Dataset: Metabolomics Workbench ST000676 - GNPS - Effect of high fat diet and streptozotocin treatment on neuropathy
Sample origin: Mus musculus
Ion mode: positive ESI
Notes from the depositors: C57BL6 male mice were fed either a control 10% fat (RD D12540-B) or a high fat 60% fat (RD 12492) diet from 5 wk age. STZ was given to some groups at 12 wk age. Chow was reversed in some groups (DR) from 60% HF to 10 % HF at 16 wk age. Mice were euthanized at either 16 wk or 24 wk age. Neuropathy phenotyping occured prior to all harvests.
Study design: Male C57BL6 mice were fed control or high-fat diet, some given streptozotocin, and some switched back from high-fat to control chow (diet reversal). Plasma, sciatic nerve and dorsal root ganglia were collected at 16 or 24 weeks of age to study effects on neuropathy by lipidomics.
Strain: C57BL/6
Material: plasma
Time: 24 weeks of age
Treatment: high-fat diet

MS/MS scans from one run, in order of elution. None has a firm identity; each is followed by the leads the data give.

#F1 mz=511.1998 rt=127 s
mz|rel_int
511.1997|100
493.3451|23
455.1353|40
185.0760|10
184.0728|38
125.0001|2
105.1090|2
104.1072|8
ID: Precursor loses C4H8 to 455.1353. Small ions: 104.1072 C5H14NO+. Possible markers: 104.1072 (choline).

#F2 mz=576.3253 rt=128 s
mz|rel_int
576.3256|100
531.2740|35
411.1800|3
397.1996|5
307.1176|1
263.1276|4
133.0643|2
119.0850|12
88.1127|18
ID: Small ions: 119.0850 C9H11+, 88.1127 C5H14N+.

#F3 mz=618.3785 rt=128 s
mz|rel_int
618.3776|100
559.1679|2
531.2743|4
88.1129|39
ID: Small ions: 88.1129 C5H14N+. Candidate ion formulas, none certain: C38H52NO6+ 0.19.

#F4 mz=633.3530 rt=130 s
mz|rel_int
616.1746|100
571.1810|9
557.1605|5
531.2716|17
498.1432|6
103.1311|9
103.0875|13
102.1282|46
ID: Small ions: 103.0875 C4H11N2O+, 102.1282 C6H16N+.

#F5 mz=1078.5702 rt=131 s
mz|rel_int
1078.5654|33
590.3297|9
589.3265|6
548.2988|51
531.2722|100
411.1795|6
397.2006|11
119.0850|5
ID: Ion formula probably C66H80NO12+. Another ion of the same compound would help confirm this. Much of the strong signal is not assigned to this ion.

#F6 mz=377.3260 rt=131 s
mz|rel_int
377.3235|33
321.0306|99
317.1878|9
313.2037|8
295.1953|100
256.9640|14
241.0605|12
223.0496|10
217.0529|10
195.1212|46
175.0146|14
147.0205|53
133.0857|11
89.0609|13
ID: Ion formula probably C21H45O5+.

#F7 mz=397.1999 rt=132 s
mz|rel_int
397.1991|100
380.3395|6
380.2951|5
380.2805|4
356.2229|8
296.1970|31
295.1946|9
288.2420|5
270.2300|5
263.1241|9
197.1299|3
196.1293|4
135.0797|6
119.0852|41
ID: Ion formula probably C24H29O5+. A better scan would help confirm this.

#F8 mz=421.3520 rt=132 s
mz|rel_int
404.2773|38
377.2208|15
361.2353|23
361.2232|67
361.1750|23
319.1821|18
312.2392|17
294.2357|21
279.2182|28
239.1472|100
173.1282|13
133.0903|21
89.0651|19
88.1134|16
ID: Ion formula probably C23H49O6+. A better scan would help confirm this.

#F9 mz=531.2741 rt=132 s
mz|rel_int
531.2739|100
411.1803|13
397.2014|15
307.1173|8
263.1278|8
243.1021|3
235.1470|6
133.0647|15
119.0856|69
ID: Ion formula probably C33H39O6+. Another ion of the same compound would help confirm this.
Annotated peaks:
- 531.2739: precursor
- 411.1803: C24H27O6+
- 397.2014: C24H29O5+
- 307.1173: C16H19O6+
- 263.1278: C15H19O4+
- 243.1021: C15H15O3+
- 235.1470: C18H19+
- 133.0647: C9H9O+
- 119.0856: C9H11+

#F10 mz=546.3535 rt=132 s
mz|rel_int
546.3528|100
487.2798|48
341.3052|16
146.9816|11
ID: Probably LPC 18:0, C26H54NO7P, as [M+Na]+.
Annotated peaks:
- 546.3528: precursor
- 487.2798: C23H45NaO7P+ (C3H9N lost)
- 341.3052: C21H41O3+
- 146.9816: C2H5NaO4P+

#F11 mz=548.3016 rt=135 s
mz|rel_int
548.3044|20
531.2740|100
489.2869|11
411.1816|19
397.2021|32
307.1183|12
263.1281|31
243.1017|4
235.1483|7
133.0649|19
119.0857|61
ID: Likely formula C33H38O6 ([M+NH4]+, ion C33H42NO6+).
Annotated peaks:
- 548.3044: precursor
- 531.2740: C33H39O6+ (NH3 lost)
- 489.2869: C31H39NO4+•
- 411.1816: C24H27O6+
- 397.2021: C24H29O5+
- 307.1183: C16H19O6+
- 263.1281: C15H19O4+
- 243.1017: C15H15O3+
- 235.1483: C18H19+
- 133.0649: C9H9O+
- 119.0857: C9H11+

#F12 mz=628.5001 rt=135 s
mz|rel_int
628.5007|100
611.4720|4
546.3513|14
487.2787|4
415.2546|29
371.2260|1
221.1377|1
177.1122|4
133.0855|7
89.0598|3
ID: Likely formula C32H66O10 ([M+NH4]+, ion C32H70NO10+).
Possible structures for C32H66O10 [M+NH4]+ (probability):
- CCCCCCCCCCCCCCOCCOCCOCCOCCOCCOCCOCCOCCOCCO 0.44
- CCCCCCCCCCCCC(C)OCCOCCOCCOCCOCCOCCOCCOCCOCCO (in silico) 0.03
- other 0.53
Annotated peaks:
- 628.5007: precursor
- 611.4720: C32H67O10+ (NH3 lost)
- 415.2546: C18H39O10+
- 371.2260: C16H35O9+
- 221.1377: C10H21O5+
- 177.1122: C8H17O4+
- 133.0855: C6H13O3+
- 89.0598: C4H9O2+

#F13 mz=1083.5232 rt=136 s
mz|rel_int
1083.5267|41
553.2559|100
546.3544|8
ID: Ion formula probably C66H76NaO12+. Another ion of the same compound would help confirm this. Much of the strong signal is not assigned to this ion.

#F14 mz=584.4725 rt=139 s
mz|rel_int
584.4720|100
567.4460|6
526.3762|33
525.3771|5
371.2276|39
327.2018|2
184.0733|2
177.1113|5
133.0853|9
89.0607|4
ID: [M+NH4]+ of C30H62O9; a weak lead is CCCCCCCCCCCCCCOCCOCCOCCOCCOCCOCCOCCOCCO or something close to it. Class: Organooxygen compounds.
Possible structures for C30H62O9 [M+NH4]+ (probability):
- CCCCCCCCCCCCCCOCCOCCOCCOCCOCCOCCOCCOCCO 0.39
- CCCCCCCCCCCCC(C)OCCOCCOCCOCCOCCOCCOCCOCCO (in silico) 0.05
- other 0.56
Annotated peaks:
- 584.4720: precursor
- 567.4460: C30H63O9+ (NH3 lost)
- 371.2276: C16H35O9+
- 327.2018: C14H31O8+
- 177.1113: C8H17O4+
- 133.0853: C6H13O3+

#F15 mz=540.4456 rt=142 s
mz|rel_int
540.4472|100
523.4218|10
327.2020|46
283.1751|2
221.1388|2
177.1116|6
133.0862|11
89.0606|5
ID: Likely formula C28H58O8 ([M+NH4]+, ion C28H62NO8+).
Possible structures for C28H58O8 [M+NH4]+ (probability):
- CCCCCCCCCCCCCCOCCOCCOCCOCCOCCOCCOCCO 0.26
- CCCCCCCCCCCCC(C)OCCOCCOCCOCCOCCOCCOCCO (in silico) 0.06
- other 0.68
Annotated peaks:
- 540.4472: precursor
- 523.4218: C28H59O8+ (NH3 lost)
- 327.2020: C14H31O8+
- 283.1751: C12H27O7+

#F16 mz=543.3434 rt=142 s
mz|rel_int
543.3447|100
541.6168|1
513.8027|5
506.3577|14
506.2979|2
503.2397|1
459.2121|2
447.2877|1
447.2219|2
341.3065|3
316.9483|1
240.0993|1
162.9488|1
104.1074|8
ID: Ion formula probably C27H53NaO7P+. Another ion of the same compound would help confirm this.

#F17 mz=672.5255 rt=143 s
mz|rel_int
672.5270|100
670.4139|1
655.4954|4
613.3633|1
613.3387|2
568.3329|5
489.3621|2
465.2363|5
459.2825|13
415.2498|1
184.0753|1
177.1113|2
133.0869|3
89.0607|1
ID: Likely formula C34H70O11 ([M+NH4]+, ion C34H74NO11+).

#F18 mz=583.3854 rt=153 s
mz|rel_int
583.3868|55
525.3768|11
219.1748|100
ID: Ion formula probably C33H51N4O5+.
Possible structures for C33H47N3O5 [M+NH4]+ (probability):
- CC(C)(C)c1cc(Cn2c(=O)[nH]c(=O)n(Cc3cc(C(C)(C)C)c(O)c(C(C)(C)C)c3)c2=O)cc(C(C)(C)C)c1O 0.46
- other 0.54
Annotated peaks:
- 583.3868: precursor
- 525.3768: C31H49N4O3+ (C2H2O2 lost)
- 219.1748: C15H23O+

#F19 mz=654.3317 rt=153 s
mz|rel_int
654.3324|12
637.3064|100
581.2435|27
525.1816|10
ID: [M+NH4]+ of C33H50O8P2; best candidate, uncertain: CC(C)(C)c1ccc(OP2(=O)OCC3(CO2)COP(=O)(Oc2ccc(C(C)(C)C)cc2C(C)(C)C)OC3)c(C(C)(C)C)c1.
Possible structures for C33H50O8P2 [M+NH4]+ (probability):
- CC(C)(C)c1ccc(OP2(=O)OCC3(CO2)COP(=O)(Oc2ccc(C(C)(C)C)cc2C(C)(C)C)OC3)c(C(C)(C)C)c1 0.63
- other 0.37
Annotated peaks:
- 654.3324: precursor
- 637.3064: C33H51O8P2+ (NH3 lost)
- 581.2435: C29H43O8P2+ (C4H11N lost)
- 525.1816: C25H35O8P2+

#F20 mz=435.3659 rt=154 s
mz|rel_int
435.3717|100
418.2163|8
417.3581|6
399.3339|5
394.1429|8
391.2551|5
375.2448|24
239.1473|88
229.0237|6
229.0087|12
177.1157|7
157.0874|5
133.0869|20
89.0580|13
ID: Candidate ion formulas, none certain: C24H51O6+ 0.11.

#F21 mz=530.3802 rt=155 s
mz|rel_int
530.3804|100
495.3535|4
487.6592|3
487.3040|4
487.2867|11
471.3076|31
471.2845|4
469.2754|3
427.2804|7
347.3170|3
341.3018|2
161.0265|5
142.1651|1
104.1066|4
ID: Precursor loses C3H9N to 471.3076. Small ions: 104.1066 C5H14NO+.

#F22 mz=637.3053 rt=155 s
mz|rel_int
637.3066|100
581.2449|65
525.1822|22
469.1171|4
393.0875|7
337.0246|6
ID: Ion formula probably C33H51O8P2+. Another ion of the same compound would help confirm this.
Annotated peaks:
- 637.3066: precursor
- 581.2449: C29H43O8P2+ (C4H8 lost)
- 525.1822: C25H35O8P2+
- 469.1171: C21H27O8P2+
- 393.0875: C15H23O8P2+

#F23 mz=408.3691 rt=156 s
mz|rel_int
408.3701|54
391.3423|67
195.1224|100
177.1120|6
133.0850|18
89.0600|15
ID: [M+NH4]+ of C22H46O5; a weak lead is 2-[2-[2-(2-tetradecoxyethoxy)ethoxy]ethoxy]ethanol, CCCCCCCCCCCCCCOCCOCCOCCOCCO or something close to it.
Possible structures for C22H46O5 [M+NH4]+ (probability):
- 2-[2-[2-(2-tetradecoxyethoxy)ethoxy]ethoxy]ethanol, CCCCCCCCCCCCCCOCCOCCOCCOCCO 0.51
- other 0.49
Annotated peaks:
- 408.3701: precursor
- 391.3423: C22H47O5+ (NH3 lost)
- 195.1224: C8H19O5+

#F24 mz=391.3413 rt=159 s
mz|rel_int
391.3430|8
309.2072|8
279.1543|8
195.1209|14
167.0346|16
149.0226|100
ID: Composition C22H47O5+; not identified further. Another ion of the same compound would help confirm this.

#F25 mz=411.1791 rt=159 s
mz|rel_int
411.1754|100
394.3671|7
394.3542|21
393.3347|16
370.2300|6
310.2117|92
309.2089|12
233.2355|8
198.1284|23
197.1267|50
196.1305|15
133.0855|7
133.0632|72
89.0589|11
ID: Candidate ion formulas, none certain: C20H28KN4O3+ 0.78. If right, neutral C20H28N4O3, [M+K]+. Assuming C20H28KN4O3+: peaks explained: 309.2089 C19H25N4+, 197.1267 C10H17N2O2+.

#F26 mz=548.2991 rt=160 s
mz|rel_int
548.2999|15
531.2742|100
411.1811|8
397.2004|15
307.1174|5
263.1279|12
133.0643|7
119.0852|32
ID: Likely formula C33H38O6 ([M+NH4]+, ion C33H42NO6+).
Annotated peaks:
- 548.2999: precursor
- 531.2742: C33H39O6+ (NH3 lost)
- 411.1811: C24H27O6+
- 397.2004: C24H29O5+
- 307.1174: C16H19O6+
- 263.1279: C15H19O4+
- 133.0643: C9H9O+
- 119.0852: C9H11+

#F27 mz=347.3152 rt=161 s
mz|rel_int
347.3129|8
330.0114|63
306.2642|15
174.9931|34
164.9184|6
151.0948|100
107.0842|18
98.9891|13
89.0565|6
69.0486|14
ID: Composition C20H43O4+; not identified further. A better scan would help confirm this.

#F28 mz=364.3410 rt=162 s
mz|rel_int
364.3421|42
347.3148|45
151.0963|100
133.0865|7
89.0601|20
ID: Likely 2-[2-(2-tetradecoxyethoxy)ethoxy]ethanol, CCCCCCCCCCCCCCOCCOCCOCCO or a close isomer (C20H42O4, [M+NH4]+).
Possible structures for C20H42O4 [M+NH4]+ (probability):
- 2-[2-(2-tetradecoxyethoxy)ethoxy]ethanol, CCCCCCCCCCCCCCOCCOCCOCCO 0.72
- other 0.28
Annotated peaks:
- 364.3421: precursor
- 347.3148: C20H43O4+ (NH3 lost)
- 151.0963: C6H15O4+

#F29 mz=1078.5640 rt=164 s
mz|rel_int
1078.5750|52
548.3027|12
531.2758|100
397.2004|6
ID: Ion formula probably C66H80NO12+. Another ion of the same compound would help confirm this. Much of the strong signal is not assigned to this ion.
